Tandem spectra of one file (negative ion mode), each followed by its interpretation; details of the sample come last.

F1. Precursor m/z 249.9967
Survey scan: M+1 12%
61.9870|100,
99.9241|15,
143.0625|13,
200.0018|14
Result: Likely inorganic or metal-containing ion. Estimated probability 0.65. It comes off at 11.5 min. Energy setting: 60.

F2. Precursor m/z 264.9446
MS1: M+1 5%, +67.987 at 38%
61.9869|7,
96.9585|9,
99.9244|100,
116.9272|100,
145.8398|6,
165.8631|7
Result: Likely inorganic or metal-containing ion. Estimated probability 0.80. It comes off at 11.5 min. Energy setting: 60.

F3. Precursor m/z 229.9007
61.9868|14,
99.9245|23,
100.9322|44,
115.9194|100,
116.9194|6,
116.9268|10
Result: Likely inorganic or metal-containing ion. Estimated probability 0.80. It comes off at 11.7 min. Energy setting: 60.

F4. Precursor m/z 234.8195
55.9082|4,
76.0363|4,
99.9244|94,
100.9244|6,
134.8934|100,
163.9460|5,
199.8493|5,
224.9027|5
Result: Likely inorganic or metal-containing ion. Estimated probability 0.80. It comes off at 11.7 min. Energy setting: 60.

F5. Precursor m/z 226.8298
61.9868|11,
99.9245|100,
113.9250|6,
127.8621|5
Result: Likely inorganic or metal-containing ion. A better scan would help confirm this. Estimated probability 0.78. It comes off at 11.5 min. Energy setting: 60.

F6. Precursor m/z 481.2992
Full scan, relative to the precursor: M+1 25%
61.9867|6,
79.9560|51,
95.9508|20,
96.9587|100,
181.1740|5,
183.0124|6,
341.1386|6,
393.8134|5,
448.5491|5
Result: Ion formula probably C27H45O5S-. It comes off at 11.7 min. Energy setting: 60.

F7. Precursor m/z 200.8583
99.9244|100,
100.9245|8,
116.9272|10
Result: Likely inorganic or metal-containing ion. Estimated probability 0.80. It comes off at 11.6 min. Energy setting: 60.

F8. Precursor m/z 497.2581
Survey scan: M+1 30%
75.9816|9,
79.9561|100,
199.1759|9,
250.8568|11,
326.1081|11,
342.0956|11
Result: Ion formula probably C26H41O7S-. A better scan would help confirm this. It comes off at 11.5 min. Energy setting: 60.

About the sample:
Sample origin: Rattus norvegicus
Instrument: Thermo Q Exactive Orbitrap
Material: feces
Health: CCl4-induced liver fibrosis
Time: 2 weeks
Treatment: normal saline (CCl4 model control)
This injection: sample source: normal saline; chromatography: Reversed phase; ACQUITY UPLC HSS T3 (100 x 2.1mm, 1.8um)
Data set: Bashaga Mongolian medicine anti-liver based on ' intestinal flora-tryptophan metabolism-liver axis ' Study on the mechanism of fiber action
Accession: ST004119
